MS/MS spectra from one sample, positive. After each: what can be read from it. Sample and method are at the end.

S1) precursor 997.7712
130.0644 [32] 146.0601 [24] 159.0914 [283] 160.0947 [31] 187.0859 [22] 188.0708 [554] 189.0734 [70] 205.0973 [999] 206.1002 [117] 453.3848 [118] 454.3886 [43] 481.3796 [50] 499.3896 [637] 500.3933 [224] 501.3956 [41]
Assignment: Tentative composition C62H101N4O6+. This ion alone may not settle the call. It comes off at 9.5 min.
Peak formulas, by exact mass: 499.3896 C31H51N2O3+ | 481.3796 C31H49N2O2+ | 205.0973 C11H13N2O2+ | 188.0708 C11H10NO2+ | 159.0914 C10H11N2+

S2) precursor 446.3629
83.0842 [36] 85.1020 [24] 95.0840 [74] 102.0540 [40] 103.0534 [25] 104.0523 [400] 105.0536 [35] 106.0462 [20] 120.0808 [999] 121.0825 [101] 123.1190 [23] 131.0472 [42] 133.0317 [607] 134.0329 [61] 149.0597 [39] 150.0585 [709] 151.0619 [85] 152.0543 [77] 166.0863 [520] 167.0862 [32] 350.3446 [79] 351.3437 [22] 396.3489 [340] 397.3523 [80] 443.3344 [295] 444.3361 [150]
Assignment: C28H48NO3+; most likely C28H47NO3 as [M+H]+. No structure assigned. Much of the strong signal is not assigned to this ion. It comes off at 9.5 min.

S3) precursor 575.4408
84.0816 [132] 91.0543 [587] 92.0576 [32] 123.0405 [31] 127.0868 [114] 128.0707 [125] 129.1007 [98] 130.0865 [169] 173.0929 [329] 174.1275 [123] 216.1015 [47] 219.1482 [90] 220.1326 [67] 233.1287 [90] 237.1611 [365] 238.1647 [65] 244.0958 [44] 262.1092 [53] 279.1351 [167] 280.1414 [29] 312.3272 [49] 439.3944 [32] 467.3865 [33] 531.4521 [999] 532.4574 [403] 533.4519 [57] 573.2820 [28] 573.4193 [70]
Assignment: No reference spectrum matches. No confident formula. Fragments with one fitting formula: 174.1275 C12H16N+, 130.0865 C6H12NO2+, 128.0707 C6H10NO2+, 127.0868 C6H11N2O+, 91.0543 C7H7+. Commonly read as 91.0543 (benzyl or tropylium), though other structures fit. It comes off at 9.6 min.

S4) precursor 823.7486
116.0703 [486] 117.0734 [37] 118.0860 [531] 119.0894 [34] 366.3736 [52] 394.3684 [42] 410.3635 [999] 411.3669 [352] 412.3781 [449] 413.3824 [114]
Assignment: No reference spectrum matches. No confident formula. Fragments with one fitting formula: 118.0860 C5H12NO2+, 116.0703 C5H10NO2+. It comes off at 9.7 min.

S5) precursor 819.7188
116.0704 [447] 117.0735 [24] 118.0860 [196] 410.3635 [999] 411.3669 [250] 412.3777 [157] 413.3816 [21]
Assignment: Tentative composition C50H95N2O6+. This ion alone may not settle the call. It comes off at 9.7 min.
Peak formulas, by exact mass: 412.3777 C25H50NO3+ | 410.3635 C25H48NO3+ | 118.0860 C5H12NO2+ | 116.0704 C5H10NO2+

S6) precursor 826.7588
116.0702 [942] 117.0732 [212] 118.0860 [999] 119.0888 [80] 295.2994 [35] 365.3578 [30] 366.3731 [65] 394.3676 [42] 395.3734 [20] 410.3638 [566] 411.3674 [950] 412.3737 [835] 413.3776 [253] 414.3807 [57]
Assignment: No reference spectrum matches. No confident formula. Fragments with one fitting formula: 118.0860 C5H12NO2+, 116.0702 C5H10NO2+. It comes off at 9.7 min.

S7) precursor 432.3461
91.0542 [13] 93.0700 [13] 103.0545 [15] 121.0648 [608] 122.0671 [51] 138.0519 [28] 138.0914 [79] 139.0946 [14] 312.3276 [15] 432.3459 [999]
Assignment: Tentative composition C25H47NNaO3+. This ion alone may not settle the call. It comes off at 9.7 min.
Peak formulas, by exact mass: 432.3459 precursor | 138.0914 C8H12NO+ | 138.0519 C5H9NNaO2+ | 121.0648 C8H9O+

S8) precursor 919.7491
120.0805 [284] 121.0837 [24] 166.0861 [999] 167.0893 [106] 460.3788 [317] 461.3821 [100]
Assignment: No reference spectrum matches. No confident formula. Fragments with one fitting formula: 166.0861 C9H12NO2+, 120.0805 C8H10N+. Commonly read as 120.0805 (phenylalanine immonium), though other structures fit. It comes off at 9.8 min.

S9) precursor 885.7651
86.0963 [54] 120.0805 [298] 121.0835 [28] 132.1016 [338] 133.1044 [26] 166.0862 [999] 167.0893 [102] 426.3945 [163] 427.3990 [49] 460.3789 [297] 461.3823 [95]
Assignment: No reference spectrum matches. No confident formula. Fragments with one fitting formula: 166.0862 C9H12NO2+, 132.1016 C6H14NO2+, 120.0805 C8H10N+, 86.0963 C5H12N+. Commonly read as 120.0805 (phenylalanine immonium), though other structures fit. It comes off at 9.8 min.

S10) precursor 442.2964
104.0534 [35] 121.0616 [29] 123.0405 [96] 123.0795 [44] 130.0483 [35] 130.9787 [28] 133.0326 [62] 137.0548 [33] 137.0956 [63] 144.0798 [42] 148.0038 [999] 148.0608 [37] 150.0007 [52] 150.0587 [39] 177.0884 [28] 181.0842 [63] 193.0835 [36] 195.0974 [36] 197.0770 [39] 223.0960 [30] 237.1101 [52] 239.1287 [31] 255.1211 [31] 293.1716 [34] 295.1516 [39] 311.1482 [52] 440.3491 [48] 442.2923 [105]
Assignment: Likely N-eicosanoyl-taurine, CCCCCCCCCCCCCCCCCCCC(=O)NCCS(=O)(=O)O or a close isomer (C22H45NO4S, [M+Na]+). It comes off at 9.9 min.
Possible structures for C22H45NO4S [M+Na]+ (probability): N-eicosanoyl-taurine, CCCCCCCCCCCCCCCCCCCC(=O)NCCS(=O)(=O)O: 47% | something else: 53%
Peak formulas, by exact mass: 442.2923 precursor | 148.0038 C2H7NNaO3S+ | 144.0798 C10H10N+ | 137.0956 C9H13O+ | 123.0795 C8H11O+

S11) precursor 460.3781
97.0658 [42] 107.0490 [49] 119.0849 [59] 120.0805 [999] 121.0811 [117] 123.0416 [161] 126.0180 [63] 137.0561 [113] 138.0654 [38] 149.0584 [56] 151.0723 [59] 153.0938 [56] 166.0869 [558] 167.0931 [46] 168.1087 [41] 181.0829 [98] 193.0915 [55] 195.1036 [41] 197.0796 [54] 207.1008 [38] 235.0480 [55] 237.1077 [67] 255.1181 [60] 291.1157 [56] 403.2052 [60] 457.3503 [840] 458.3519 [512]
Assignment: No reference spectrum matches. No confident formula. Fragments with one fitting formula: 126.0180 C5H4NO3+, 120.0805 C8H10N+, 119.0849 C9H11+. Commonly read as 120.0805 (phenylalanine immonium), though other structures fit. It comes off at 9.9 min.

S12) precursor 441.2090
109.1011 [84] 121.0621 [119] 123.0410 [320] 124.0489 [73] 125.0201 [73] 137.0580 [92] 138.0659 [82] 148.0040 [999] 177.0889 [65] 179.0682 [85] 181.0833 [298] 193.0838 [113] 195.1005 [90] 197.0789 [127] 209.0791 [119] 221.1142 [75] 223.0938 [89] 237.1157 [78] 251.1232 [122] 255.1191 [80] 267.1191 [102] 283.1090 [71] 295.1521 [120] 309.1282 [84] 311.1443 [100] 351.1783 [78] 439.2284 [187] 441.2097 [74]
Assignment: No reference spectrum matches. No confident formula. Fragments with one fitting formula: 138.0659 C6H8N3O+, 109.1011 C8H13+. It comes off at 10.0 min.

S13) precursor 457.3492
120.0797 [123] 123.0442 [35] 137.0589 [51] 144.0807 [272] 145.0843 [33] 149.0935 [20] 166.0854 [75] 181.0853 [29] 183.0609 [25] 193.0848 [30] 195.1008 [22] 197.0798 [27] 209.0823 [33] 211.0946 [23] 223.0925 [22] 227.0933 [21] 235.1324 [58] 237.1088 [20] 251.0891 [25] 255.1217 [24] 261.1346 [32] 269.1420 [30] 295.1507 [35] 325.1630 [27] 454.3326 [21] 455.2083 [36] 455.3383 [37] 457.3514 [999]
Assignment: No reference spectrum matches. No confident formula. Fragments with one fitting formula: 144.0807 C10H10N+. It comes off at 10.1 min.

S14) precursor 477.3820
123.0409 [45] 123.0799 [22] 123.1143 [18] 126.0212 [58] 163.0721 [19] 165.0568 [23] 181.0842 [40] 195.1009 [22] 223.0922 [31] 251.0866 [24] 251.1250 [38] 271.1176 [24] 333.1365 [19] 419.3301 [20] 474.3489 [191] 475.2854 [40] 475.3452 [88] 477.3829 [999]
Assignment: Composition C30H50N2NaO+; not identified further. This ion alone may not settle the call. It comes off at 10.1 min.

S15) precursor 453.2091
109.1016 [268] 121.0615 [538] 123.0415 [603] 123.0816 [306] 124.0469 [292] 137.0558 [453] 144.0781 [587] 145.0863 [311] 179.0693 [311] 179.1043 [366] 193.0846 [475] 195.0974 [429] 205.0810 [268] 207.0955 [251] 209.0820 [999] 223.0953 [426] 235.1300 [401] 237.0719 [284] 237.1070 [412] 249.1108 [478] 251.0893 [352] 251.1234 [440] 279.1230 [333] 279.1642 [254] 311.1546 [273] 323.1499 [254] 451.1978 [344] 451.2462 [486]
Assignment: Tentative composition C21H34NaO9+. A better scan would help confirm this. It comes off at 10.4 min.

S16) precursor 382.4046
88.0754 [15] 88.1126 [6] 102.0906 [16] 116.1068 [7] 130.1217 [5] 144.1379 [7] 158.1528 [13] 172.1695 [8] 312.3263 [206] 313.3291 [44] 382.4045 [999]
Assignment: Likely amylamine-C20:0, CCCCCCCCCCCCCCCCCCCC(=O)NCCCCC or a close isomer (C25H51NO, [M+H]+). Class: Fatty Acyls. It comes off at 10.7 min.
Possible structures for C25H51NO [M+H]+ (probability): amylamine-C20:0, CCCCCCCCCCCCCCCCCCCC(=O)NCCCCC: 23% | CCCCCCCCCCCCCCCCCCCC(=O)NCC(C)CC (in silico): 5% | CCCCCCCCCCCCCCCCCCCC(=O)NCCC(C)C (in silico): 3% | something else: 69%
Peak formulas, by exact mass: 382.4045 precursor | 312.3263 C20H42NO+ loss of C5H10 | 158.1528 C9H20NO+ | 102.0906 C5H12NO+ | 88.0754 C4H10NO+

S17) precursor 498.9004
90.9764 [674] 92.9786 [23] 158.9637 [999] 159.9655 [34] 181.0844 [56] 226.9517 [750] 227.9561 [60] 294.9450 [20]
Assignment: Likely salt cluster ion: C7H3O10F6Na6+. It comes off at 12.3 min.

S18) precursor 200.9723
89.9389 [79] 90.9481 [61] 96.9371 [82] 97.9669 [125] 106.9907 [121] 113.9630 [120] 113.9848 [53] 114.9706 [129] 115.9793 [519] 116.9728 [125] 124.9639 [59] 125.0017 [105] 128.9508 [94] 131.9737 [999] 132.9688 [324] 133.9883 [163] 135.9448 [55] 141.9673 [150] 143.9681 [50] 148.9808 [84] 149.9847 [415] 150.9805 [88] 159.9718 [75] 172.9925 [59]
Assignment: Reads as inorganic or metal-containing ion. It comes off at 12.5 min.

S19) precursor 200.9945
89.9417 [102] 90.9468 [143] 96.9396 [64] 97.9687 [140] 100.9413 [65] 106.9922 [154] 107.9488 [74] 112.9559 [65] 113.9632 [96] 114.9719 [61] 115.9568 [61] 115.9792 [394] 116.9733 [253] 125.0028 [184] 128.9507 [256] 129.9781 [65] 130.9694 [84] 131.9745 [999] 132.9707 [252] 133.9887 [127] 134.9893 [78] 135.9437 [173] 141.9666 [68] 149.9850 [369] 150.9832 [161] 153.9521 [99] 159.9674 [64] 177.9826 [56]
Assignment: Reads as inorganic or metal-containing ion. It comes off at 12.6 min.

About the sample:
MS platform: maXis
Preparation in this study: Fatty acids chemically coupled to amines; crude mixtures analysed by LC-MS/MS on a Bruker maXis Q-ToF in positive mode, Kinetex polar C18 column, water/acetonitrile with 0.1% formic acid gradient.
Study design: Crude synthetic mixtures of N-acyl amides, made with fatty acids of different chain lengths and unsaturation, were analysed by LC-MS/MS. The spectra serve as reference standards for reverse metabolomics searches of public datasets. There is no biological comparison.
Run type: standard
Method: LC-MS/MS positive mode, maXis Q-ToF
Material: synthetic N-acyl amide mixture from C20:0 fatty acid
Dataset: Synthetic mixtures of acyl amides
MassIVE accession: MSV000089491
